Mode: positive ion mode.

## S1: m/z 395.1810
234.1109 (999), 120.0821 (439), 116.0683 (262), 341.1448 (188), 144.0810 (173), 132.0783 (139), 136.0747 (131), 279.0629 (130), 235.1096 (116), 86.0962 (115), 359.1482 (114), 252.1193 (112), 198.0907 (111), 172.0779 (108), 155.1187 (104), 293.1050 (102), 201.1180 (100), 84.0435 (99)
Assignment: Low-mass fragments fit 144.0810 C10H10N+, 86.0962 C5H12N+, 84.0435 C4H6NO+. tR 2.7 min.

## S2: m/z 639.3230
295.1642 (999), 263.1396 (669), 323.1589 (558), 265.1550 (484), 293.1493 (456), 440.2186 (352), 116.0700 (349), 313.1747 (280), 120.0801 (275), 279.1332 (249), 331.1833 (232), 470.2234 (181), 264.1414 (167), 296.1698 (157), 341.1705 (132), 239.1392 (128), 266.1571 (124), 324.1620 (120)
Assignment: Ion formula probably C30H47N4O11+. Confidence 0.64. tR 3.2 min.
Ranked candidates for C30H46N4O11 [M+H]+: CC(C)CC(NC(=O)C(NCC(=O)C(O)C(O)C(O)CO)C(C)O)C(=O)NC(Cc1ccccc1)C(=O)N1CCCC1C(=O)O (in silico): 14%; something else: 86%
Annotated peaks: m/z 470.2234 C22H34N2O9+•; m/z 440.2186 C26H32O6+•; m/z 341.1705 C16H25N2O6+; m/z 323.1589 C16H23N2O5+; m/z 313.1747 C15H25N2O5+; m/z 295.1642 C15H23N2O4+; m/z 293.1493 C15H21N2O4+; m/z 279.1332 C14H19N2O4+; m/z 265.1550 C14H21N2O3+; m/z 263.1396 C17H17N3+•; m/z 239.1392 C12H19N2O3+; m/z 120.0801 C8H10N+; m/z 116.0700 C5H10NO2+

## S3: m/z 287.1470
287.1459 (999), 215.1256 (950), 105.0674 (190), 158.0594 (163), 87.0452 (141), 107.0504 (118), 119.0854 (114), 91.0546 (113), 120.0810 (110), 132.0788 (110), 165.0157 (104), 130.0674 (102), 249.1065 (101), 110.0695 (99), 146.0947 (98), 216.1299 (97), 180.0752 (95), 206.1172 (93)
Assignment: Low-mass fragments fit 120.0810 C8H10N+, 119.0854 C9H11+, 91.0546 C7H7+. tR 3.3 min.

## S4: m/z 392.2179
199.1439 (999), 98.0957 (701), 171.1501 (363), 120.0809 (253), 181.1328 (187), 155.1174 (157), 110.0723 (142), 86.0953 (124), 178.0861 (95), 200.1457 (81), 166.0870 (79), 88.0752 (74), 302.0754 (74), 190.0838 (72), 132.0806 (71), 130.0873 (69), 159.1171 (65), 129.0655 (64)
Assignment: Ion formula probably C20H30N3O5+. Confidence 0.62. tR 3.2 min.
Annotated peaks: m/z 199.1439 C10H19N2O2+ (loss of C10H11NO3); m/z 181.1328 C10H17N2O+; m/z 178.0861 C10H12NO2+; m/z 159.1171 C12H15+; m/z 155.1174 C8H15N2O+; m/z 132.0806 C9H10N+; m/z 129.0655 C5H9N2O2+; m/z 120.0809 C8H10N+; m/z 98.0957 C6H12N+; m/z 88.0752 C4H10NO+; m/z 86.0953 C5H12N+

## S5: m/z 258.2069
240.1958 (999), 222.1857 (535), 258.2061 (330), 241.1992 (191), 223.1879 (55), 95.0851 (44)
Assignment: Likely formula C14H27NO3 ([M+H]+, ion C14H28NO3+). A better scan would help confirm this. Confidence 0.75. tR 3.0 min.
Annotated peaks: m/z 258.2061 C14H28NO3+ precursor; m/z 240.1958 C14H26NO2+ (loss of H2O); m/z 95.0851 C7H11+ (loss of C7H17NO3)

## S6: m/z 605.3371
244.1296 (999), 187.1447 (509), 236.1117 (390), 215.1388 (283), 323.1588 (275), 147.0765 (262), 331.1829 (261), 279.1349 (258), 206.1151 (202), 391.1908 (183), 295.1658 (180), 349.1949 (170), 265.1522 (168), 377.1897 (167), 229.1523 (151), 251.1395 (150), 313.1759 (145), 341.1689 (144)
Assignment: Likely formula C27H48N4O11 ([M+H]+, ion C27H49N4O11+). A better scan would help confirm this. Confidence 0.85. tR 3.2 min.
Annotated peaks: m/z 391.1908 C13H31N2O11+; m/z 377.1897 C16H29N2O8+; m/z 349.1949 C15H29N2O7+; m/z 341.1689 C16H25N2O6+; m/z 323.1588 C16H23N2O5+; m/z 313.1759 C15H25N2O5+; m/z 295.1658 C18H21N3O+•; m/z 279.1349 C17H17N3O+•; m/z 236.1117 C9H18NO6+; m/z 215.1388 C10H19N2O3+; m/z 147.0765 C5H11N2O3+

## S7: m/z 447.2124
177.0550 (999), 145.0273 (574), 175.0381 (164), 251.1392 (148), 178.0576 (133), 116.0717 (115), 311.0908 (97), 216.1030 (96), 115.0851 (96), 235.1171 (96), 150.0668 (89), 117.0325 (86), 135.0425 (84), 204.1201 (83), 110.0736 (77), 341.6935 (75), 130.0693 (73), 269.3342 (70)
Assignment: Ion formula probably C23H31N2O7+. Confidence 0.63. tR 2.4 min.
Annotated peaks: m/z 251.1392 C13H19N2O3+ (loss of C10H12O4); m/z 235.1171 C10H19O6+; m/z 177.0550 C10H9O3+; m/z 175.0381 C10H7O3+; m/z 145.0273 C9H5O2+; m/z 117.0325 C8H5O+

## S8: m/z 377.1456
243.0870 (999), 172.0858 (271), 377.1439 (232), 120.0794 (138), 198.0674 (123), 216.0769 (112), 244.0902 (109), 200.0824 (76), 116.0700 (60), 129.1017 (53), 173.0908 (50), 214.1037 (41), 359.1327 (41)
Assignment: Likely Riboflavin, Cc1cc2nc3c(=O)[nH]c(=O)nc-3n(CC(O)C(O)C(O)CO)c2cc1C (C17H20N4O6, [M+H]+). Confidence 0.90. tR 2.8 min.
Ranked candidates for C17H20N4O6 [M+H]+: Riboflavin, Cc1cc2nc3c(=O)[nH]c(=O)nc-3n(CC(O)C(O)C(O)CO)c2cc1C: 90%; something else: 10%
Annotated peaks: m/z 377.1439 C17H21N4O6+ precursor; m/z 359.1327 C17H19N4O5+ (loss of H2O); m/z 243.0870 C12H11N4O2+ (*n1c2nc(=O)[nH]c(=O)c-2nc2cc(C)c(C)cc21); m/z 216.0769 C11H10N3O2+ (loss of C6H11NO4); m/z 198.0674 C13H10O2+•; m/z 172.0858 C10H10N3+; m/z 129.1017 C6H13N2O+; m/z 120.0794 C8H10N+; m/z 116.0700 C5H10NO2+

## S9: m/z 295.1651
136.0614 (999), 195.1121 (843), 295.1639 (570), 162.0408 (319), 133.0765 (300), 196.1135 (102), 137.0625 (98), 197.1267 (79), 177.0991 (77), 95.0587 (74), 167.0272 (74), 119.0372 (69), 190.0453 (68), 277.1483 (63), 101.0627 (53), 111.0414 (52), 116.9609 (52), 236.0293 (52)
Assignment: Ion formula C15H23N2O4+; adduct and structure open. A better scan would help confirm this. tR 2.2 min.

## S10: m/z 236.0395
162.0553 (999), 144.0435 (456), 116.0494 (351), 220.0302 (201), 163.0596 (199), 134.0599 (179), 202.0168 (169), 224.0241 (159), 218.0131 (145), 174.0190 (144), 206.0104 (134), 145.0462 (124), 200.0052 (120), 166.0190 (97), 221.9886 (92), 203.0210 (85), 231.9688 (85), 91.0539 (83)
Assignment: Low-mass fragments fit 116.0494 C8H6N+. tR 1.5 min.

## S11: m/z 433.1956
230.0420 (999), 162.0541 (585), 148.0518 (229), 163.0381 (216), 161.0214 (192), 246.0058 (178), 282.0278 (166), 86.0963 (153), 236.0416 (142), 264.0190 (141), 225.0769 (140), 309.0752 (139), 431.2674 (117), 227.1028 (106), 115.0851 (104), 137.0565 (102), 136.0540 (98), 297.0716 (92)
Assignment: Ion formula probably C22H29N2O7+. A better scan would help confirm this. Confidence 0.58. tR 1.8 min.
Annotated peaks: m/z 297.0716 C12H13N2O7+ (loss of C10H16); m/z 236.0416 C10H8N2O5+•; m/z 230.0420 C9H10O7+•; m/z 227.1028 C10H15N2O4+; m/z 225.0769 C14H11NO2+•; m/z 163.0381 C9H7O3+; m/z 162.0541 C9H8NO2+; m/z 148.0518 C9H8O2+•; m/z 86.0963 C5H12N+

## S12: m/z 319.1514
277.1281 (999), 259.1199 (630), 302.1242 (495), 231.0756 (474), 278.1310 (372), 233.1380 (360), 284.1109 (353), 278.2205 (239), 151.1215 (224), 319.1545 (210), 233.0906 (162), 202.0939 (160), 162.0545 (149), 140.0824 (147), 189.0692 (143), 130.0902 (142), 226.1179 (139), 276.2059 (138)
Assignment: Likely formula C14H18N6O3 ([M+H]+, ion C14H19N6O3+). A better scan would help confirm this. Confidence 0.72. tR 1.9 min.
Annotated peaks: m/z 302.1242 C14H16N5O3+ (loss of NH3); m/z 277.1281 C13H17N4O3+ (loss of CH2N2); m/z 233.1380 C12H17N4O+ (loss of C2H2N2O2); m/z 233.0906 C12H13N2O3+ (loss of C2H6N4); m/z 231.0756 C12H11N2O3+ (loss of C2H8N4); m/z 226.1179 C10H16N3O3+ (loss of C4H3N3); m/z 162.0545 C9H8NO2+ (loss of C5H11N5O)

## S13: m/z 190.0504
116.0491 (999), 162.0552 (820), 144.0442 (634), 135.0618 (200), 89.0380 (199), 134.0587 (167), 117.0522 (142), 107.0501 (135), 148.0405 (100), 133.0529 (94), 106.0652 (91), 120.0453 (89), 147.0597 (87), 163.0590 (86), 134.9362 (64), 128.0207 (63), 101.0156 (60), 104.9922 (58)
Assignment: Ion formula C10H8NO3+; adduct and structure open. A better scan would help confirm this. Confidence 0.98. tR 1.5 min.
Annotated peaks: m/z 162.0552 C9H8NO2+ (loss of CO); m/z 144.0442 C9H6NO+ (loss of CH2O2); m/z 134.0587 C8H8NO+ (loss of C2O2); m/z 116.0491 C8H6N+ (loss of C2H2O3); m/z 106.0652 C7H8N+ (loss of C3O3); m/z 89.0380 C7H5+ (loss of C3H3NO3)

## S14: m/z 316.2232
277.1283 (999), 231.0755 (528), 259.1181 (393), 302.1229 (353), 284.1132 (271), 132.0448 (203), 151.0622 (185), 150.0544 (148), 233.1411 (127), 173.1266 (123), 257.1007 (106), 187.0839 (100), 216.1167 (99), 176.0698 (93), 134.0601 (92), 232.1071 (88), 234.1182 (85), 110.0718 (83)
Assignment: Unknown. tR 2.0 min.

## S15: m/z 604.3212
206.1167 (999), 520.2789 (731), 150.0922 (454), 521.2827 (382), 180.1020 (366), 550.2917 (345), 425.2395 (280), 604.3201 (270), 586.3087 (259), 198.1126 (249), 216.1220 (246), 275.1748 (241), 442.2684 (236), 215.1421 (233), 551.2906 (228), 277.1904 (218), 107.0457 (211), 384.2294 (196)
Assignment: Losses from the precursor: H2O to 586.3087, C6H10O5 to 442.2684. tR 3.1 min.

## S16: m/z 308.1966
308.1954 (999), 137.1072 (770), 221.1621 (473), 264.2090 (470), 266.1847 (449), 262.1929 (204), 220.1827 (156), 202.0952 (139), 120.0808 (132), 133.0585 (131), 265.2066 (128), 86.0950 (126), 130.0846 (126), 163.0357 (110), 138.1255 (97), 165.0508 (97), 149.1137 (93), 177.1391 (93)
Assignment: Likely formula C16H25N3O3 ([M+H]+, ion C16H26N3O3+). tR 0.8 min.

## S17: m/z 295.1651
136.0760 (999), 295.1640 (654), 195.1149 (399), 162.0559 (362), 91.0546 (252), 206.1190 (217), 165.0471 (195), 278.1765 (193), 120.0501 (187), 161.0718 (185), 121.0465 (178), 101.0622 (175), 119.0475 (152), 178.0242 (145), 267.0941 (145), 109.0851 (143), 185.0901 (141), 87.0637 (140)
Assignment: Ion formula probably C15H23N2O4+. Some main peaks are unassigned, so the spectrum may be mixed. tR 2.1 min.

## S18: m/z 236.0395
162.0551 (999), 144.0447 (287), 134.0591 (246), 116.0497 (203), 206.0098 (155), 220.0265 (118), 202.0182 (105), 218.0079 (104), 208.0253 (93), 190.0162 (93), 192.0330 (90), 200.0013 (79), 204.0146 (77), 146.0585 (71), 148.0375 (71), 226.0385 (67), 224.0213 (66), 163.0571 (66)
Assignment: Low-mass fragments fit 116.0497 C8H6N+. tR 1.6 min.

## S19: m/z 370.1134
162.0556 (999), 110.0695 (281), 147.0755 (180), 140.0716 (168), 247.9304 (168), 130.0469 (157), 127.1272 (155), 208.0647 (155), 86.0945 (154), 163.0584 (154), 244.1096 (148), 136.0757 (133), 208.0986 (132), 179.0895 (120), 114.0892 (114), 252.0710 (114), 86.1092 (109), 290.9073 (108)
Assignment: Ion formula probably C16H20NO9+. A better scan would help confirm this. tR 1.3 min.

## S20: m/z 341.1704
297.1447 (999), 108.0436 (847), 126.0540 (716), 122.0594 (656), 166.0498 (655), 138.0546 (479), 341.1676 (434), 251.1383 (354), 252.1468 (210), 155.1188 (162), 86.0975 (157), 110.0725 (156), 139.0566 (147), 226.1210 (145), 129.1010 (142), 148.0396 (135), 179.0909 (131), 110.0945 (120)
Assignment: Ion formula probably C16H25N2O6+. Confidence 0.64. tR 2.4 min.
Ranked candidates: CCOC(=O)C(C=NC1=CCN(C(=O)OCC)CC1)C(=O)OCC as [M+H]+: 9%; COC1OC2COC(c3ccccc3)OC2C(O)C1NC(C)=O as [M+NH4]+: 4%; something else: 87%
Annotated peaks: m/z 341.1676 C16H25N2O6+ precursor; m/z 297.1447 C14H21N2O5+ (loss of C2H4O); m/z 252.1468 C13H20N2O3+•; m/z 251.1383 C13H19N2O3+ (loss of C3H6O3); m/z 226.1210 C15H16NO+ (loss of CH9NO5); m/z 179.0909 C7H15O5+ (loss of C9H10N2O); m/z 166.0498 C8H8NO3+ (loss of C8H17NO3); m/z 148.0396 C8H6NO2+ (loss of C8H19NO4); m/z 138.0546 C7H8NO2+; m/z 129.1010 C6H13N2O+; m/z 126.0540 C6H8NO2+; m/z 122.0594 C7H8NO+; m/z 108.0436 C6H6NO+

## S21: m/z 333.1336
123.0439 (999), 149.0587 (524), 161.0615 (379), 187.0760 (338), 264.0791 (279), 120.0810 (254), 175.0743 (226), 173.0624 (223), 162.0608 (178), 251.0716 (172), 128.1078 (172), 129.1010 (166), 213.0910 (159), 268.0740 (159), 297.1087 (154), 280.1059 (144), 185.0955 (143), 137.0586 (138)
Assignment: Losses from the precursor: C6H10O4 to 187.0760. Low-mass fragments fit 123.0439 C7H7O2+, 120.0810 C8H10N+. Often a marker: 120.0810 (phenylalanine immonium); isomers are possible. tR 2.7 min.

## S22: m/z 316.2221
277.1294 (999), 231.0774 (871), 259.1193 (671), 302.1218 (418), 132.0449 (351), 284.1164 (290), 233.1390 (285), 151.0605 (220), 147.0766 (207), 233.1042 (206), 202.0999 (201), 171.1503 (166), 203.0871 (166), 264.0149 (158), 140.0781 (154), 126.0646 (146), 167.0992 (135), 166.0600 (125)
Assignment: Not annotated. tR 1.9 min.

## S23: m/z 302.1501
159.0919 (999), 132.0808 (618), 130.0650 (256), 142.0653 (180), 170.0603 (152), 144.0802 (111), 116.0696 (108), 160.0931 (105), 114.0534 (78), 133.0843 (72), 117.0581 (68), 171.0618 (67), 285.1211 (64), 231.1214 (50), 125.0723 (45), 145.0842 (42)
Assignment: Likely trp-pro, NC(Cc1c[nH]c2ccccc12)C(=O)N1CCCC1C(=O)O or a close isomer (C16H19N3O3, [M+H]+). Confidence 0.82. tR 2.8 min.
Ranked candidates for C16H19N3O3 [M+H]+: trp-pro, NC(Cc1c[nH]c2ccccc12)C(=O)N1CCCC1C(=O)O: 82%; something else: 18%
Annotated peaks: m/z 170.0603 C11H8NO+ (loss of C5H12N2O2); m/z 159.0919 C10H11N2+ (loss of C6H9NO3); m/z 144.0802 C10H10N+ (loss of C6H10N2O3); m/z 142.0653 C10H8N+ (loss of C6H12N2O3); m/z 132.0808 C9H10N+ (loss of C7H10N2O3); m/z 130.0650 C9H8N+ (loss of C7H12N2O3); m/z 116.0696 C5H10NO2+ (loss of C11H10N2O)

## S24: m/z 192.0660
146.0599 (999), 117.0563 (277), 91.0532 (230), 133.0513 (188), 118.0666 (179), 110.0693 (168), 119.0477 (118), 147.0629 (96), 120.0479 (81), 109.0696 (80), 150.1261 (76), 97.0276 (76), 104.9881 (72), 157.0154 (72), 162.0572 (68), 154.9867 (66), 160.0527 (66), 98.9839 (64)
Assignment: Likely formula C10H9NO3 ([M+H]+, ion C10H10NO3+). Confidence 0.74. tR 2.1 min.
Ranked candidates for C10H9NO3 [M+H]+: 5-hydroxyindole-3-acetic acid, O=C(O)Cc1c[nH]c2ccc(O)cc12: 7%; 2-(6-hydroxy-1H-indol-3-yl)acetic acid, O=C(O)Cc1c[nH]c2cc(O)ccc12: 6%; something else: 87%
Annotated peaks: m/z 146.0599 C9H8NO+ (loss of CH2O2); m/z 133.0513 C8H7NO+•; m/z 117.0563 C8H7N+•; m/z 97.0276 C5H5O2+ (loss of C5H5NO); m/z 91.0532 C7H7+ (loss of C3H3NO3)

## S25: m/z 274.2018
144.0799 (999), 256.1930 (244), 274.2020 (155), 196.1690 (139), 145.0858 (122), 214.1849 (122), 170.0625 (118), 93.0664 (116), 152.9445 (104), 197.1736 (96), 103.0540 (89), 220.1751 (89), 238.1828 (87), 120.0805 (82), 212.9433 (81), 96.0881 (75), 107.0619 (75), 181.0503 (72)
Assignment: Ion formula probably C14H28NO4+. A better scan would help confirm this. Confidence 0.78. tR 1.2 min.
Annotated peaks: m/z 274.2020 C14H28NO4+ precursor; m/z 196.1690 C12H22NO+ (loss of C2H6O3); m/z 144.0799 C10H10N+ (loss of C4H18O4); m/z 120.0805 C8H10N+ (loss of C6H18O4); m/z 103.0540 C8H7+ (loss of C6H21NO4)

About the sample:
Organism: Mus musculus
Instrument: maXis
Study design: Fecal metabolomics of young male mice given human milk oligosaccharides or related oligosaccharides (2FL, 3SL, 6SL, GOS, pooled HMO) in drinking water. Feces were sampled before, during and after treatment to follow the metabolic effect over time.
Run details: method: C18 reverse phase, positive ESI LC-MS/MS; treatment stage: Post-treatment; material: feces; treatment: drinking water only (control); time: day after treatment: d11
